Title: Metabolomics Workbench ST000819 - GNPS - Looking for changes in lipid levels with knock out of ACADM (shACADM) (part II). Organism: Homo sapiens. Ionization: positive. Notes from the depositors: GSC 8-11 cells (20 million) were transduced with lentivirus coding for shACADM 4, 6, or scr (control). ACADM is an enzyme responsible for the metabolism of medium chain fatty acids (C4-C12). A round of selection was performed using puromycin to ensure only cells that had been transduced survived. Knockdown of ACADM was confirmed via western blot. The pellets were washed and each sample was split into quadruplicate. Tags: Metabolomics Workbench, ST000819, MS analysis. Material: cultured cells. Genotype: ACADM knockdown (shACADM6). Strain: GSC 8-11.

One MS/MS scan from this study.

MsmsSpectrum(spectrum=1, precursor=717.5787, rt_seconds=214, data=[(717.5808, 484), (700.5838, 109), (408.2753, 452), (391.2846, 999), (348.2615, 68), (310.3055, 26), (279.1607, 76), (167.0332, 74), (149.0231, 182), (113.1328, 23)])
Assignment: Candidate ion formulas, none certain: C43H77N2O6+ 0.19. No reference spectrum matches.
